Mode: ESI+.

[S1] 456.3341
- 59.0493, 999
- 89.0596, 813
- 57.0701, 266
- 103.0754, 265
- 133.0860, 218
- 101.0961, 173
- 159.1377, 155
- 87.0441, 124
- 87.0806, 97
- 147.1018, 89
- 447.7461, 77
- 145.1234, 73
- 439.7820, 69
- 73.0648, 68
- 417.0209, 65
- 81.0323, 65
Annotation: By mass alone: 159.1377 C9H19O2+, 147.1018 C7H15O3+, 133.0860 C6H13O3+, 103.0754 C5H11O2+, 101.0961 C6H13O+, 89.0596 C4H9O2+, 87.0806 C5H11O+, 87.0441 C4H7O2+, 73.0648 C4H9O+, 59.0493 C3H7O+, 57.0701 C4H9+. Often a marker: 133.0860 (polyethylene glycol unit), 89.0596 (polyethylene glycol unit); isomers are possible. tR 7.2 min.

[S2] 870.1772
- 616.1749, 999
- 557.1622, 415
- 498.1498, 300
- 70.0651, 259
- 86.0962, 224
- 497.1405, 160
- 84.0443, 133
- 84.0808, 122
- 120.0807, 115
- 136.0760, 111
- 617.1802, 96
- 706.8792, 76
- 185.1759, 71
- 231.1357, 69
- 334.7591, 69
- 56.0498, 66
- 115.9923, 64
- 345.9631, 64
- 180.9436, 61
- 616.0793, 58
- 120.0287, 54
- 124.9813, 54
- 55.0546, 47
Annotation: By mass alone: 136.0760 C8H10NO+, 120.0807 C8H10N+, 86.0962 C5H12N+, 84.0808 C5H10N+, 84.0443 C4H6NO+, 70.0651 C4H8N+, 56.0498 C3H6N+. Often a marker: 86.0962 (leucine or isoleucine immonium), 70.0651 (proline immonium); isomers are possible. tR 6.2 min.

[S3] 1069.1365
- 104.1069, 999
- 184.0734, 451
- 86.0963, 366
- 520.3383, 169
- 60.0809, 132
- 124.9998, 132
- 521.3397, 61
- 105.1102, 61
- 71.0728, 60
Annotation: By mass alone: 104.1069 C5H14NO+, 86.0963 C5H12N+, 60.0809 C3H10N+. Often a marker: 104.1069 (choline); isomers are possible. tR 7.4 min.

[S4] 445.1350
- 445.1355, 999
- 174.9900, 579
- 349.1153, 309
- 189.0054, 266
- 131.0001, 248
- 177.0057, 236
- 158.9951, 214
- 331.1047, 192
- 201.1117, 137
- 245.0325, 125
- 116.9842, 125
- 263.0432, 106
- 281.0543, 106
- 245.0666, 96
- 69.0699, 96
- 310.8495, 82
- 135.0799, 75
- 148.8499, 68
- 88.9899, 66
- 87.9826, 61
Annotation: By mass alone: 135.0799 C9H11O+, 69.0699 C5H9+. tR 6.0 min.

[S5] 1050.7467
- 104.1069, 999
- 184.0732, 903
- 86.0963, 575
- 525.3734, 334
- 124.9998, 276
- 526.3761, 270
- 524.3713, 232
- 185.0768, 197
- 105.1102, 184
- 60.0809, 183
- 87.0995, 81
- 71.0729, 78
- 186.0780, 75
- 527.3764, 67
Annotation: By mass alone: 104.1069 C5H14NO+, 86.0963 C5H12N+, 60.0809 C3H10N+. Often a marker: 104.1069 (choline); isomers are possible. tR 8.2 min.

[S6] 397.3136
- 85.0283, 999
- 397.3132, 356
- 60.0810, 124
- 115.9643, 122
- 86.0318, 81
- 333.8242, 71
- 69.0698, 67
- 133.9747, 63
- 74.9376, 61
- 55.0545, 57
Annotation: Ion formula probably C23H42NO4+. What was isolated is the M+1 isotope of that ion. Estimated probability 0.88. tR 6.6 min.

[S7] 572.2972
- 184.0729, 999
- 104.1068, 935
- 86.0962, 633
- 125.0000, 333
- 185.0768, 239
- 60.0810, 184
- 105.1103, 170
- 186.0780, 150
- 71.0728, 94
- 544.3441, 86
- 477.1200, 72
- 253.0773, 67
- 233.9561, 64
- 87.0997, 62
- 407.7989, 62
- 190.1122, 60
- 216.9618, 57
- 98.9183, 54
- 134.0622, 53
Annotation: By mass alone: 104.1068 C5H14NO+, 86.0962 C5H12N+, 60.0810 C3H10N+. Often a marker: 104.1068 (choline); isomers are possible. tR 7.3 min.

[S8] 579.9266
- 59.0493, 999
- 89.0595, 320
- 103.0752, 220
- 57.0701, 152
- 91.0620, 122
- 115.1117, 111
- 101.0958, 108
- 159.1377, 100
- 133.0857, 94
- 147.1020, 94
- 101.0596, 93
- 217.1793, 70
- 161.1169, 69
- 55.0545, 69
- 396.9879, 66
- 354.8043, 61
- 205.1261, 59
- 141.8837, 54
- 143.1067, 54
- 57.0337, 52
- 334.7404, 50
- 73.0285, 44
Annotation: By mass alone: 161.1169 C8H17O3+, 159.1377 C9H19O2+, 147.1020 C7H15O3+, 143.1067 C8H15O2+, 133.0857 C6H13O3+, 115.1117 C7H15O+, 103.0752 C5H11O2+, 101.0958 C6H13O+, 101.0596 C5H9O2+, 89.0595 C4H9O2+, 59.0493 C3H7O+, 57.0701 C4H9+, 57.0337 C3H5O+, 55.0545 C4H7+. Often a marker: 89.0595 (polyethylene glycol unit); isomers are possible. tR 8.2 min.

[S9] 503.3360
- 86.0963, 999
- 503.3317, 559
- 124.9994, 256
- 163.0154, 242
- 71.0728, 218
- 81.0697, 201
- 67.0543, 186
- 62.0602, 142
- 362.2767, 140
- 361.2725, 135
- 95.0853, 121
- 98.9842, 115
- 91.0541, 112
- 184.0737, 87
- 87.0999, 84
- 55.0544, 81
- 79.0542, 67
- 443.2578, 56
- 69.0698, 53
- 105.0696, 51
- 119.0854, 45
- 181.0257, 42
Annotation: By mass alone: 105.0696 C8H9+, 95.0853 C7H11+, 91.0541 C7H7+, 86.0963 C5H12N+, 81.0697 C6H9+, 79.0542 C6H7+, 69.0698 C5H9+, 67.0543 C5H7+, 62.0602 C2H8NO+, 55.0544 C4H7+. tR 7.3 min.

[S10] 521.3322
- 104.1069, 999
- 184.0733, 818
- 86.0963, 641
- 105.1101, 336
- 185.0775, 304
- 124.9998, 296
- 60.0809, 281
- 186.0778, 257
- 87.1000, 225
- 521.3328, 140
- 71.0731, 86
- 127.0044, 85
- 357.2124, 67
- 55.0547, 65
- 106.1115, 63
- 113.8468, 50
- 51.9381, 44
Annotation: By mass alone: 104.1069 C5H14NO+, 86.0963 C5H12N+, 60.0809 C3H10N+, 55.0547 C4H7+. Often a marker: 104.1069 (choline); isomers are possible. tR 7.1 min.

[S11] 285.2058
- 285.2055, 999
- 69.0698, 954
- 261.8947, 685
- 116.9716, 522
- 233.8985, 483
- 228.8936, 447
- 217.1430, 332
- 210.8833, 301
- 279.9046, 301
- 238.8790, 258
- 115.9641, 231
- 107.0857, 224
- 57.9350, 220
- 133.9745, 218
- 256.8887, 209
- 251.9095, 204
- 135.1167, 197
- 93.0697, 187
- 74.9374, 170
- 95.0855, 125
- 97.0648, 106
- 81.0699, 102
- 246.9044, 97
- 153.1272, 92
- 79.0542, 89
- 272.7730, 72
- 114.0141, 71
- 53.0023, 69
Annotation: Ion formula probably C16H29O4+. Much of the strong signal is not assigned to this ion. tR 6.5 min.

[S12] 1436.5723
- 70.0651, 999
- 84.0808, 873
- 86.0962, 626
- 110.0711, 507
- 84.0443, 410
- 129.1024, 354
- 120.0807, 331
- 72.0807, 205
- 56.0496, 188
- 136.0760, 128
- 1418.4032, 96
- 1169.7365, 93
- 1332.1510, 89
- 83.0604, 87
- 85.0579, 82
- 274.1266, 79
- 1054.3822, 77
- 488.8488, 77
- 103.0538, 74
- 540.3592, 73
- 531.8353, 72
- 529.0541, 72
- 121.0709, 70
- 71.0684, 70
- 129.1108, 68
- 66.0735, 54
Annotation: By mass alone: 136.0760 C8H10NO+, 129.1024 C6H13N2O+, 120.0807 C8H10N+, 110.0711 C5H8N3+, 103.0538 C8H7+, 86.0962 C5H12N+, 84.0808 C5H10N+, 84.0443 C4H6NO+, 83.0604 C4H7N2+, 72.0807 C4H10N+, 70.0651 C4H8N+, 56.0496 C3H6N+. Often a marker: 120.0807 (phenylalanine immonium), 110.0711 (histidine immonium), 86.0962 (leucine or isoleucine immonium); isomers are possible. tR 5.9 min.

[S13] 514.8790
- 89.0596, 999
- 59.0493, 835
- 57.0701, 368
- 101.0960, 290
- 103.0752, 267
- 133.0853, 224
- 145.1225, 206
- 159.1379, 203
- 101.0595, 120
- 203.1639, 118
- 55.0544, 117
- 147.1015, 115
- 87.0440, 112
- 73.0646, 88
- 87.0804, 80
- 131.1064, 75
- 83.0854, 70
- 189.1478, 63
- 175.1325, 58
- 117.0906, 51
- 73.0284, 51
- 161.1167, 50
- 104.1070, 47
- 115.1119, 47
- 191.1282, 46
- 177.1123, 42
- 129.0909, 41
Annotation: By mass alone: 161.1167 C8H17O3+, 159.1379 C9H19O2+, 147.1015 C7H15O3+, 145.1225 C8H17O2+, 133.0853 C6H13O3+, 131.1064 C7H15O2+, 117.0906 C6H13O2+, 103.0752 C5H11O2+, 101.0960 C6H13O+, 101.0595 C5H9O2+, 89.0596 C4H9O2+, 87.0804 C5H11O+, 87.0440 C4H7O2+, 83.0854 C6H11+, 73.0646 C4H9O+, 73.0284 C3H5O2+, 59.0493 C3H7O+, 57.0701 C4H9+, 55.0544 C4H7+. Often a marker: 133.0853 (polyethylene glycol unit), 89.0596 (polyethylene glycol unit); isomers are possible. tR 7.6 min.

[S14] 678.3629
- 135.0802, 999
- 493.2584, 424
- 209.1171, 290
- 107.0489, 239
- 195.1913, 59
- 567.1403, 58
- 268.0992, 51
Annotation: Tentatively CC(C)(c1ccc(OCC(O)CO)cc1)c1ccc(OCC(O)COc2ccc(C(C)(C)c3ccc(OCC(O)CO)cc3)cc2)cc1 (C39H48O9, [M+NH4]+). Class: Benzene and substituted derivatives. Estimated probability 0.54. tR 6.6 min.
Structure candidates for C39H48O9 [M+NH4]+, most likely first: CC(C)(c1ccc(OCC(O)CO)cc1)c1ccc(OCC(O)COc2ccc(C(C)(C)c3ccc(OCC(O)CO)cc3)cc2)cc1, p=54%; COC(O)COc1ccc(C(C)(C)c2ccc(OCC(O)COc3ccc(C(C)(C)c4ccc(OCC(O)OC)cc4)cc3)cc2)cc1, p=9%; not listed, p=37%
Fragment ions: 493.2584 = C30H37O6+; 209.1171 = C12H17O3+; 135.0802 = C9H11O+; 107.0489 = C7H7O+

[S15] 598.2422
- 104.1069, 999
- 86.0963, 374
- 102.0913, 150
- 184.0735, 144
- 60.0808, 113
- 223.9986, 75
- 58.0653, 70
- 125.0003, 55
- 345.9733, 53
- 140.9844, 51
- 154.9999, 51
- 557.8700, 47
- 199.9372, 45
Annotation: By mass alone: 104.1069 C5H14NO+, 102.0913 C5H12NO+, 86.0963 C5H12N+, 60.0808 C3H10N+, 58.0653 C3H8N+. Often a marker: 104.1069 (choline); isomers are possible. Ranked ion formulas (unconfirmed): C27H40N3O10S+, score 0.11. tR 7.0 min.

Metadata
Source: Mus musculus
Instrument: Q Exactive
Extract: 70% methanol
Material: blood serum
Dataset: BAAT knockout mouse metabolome
Accession: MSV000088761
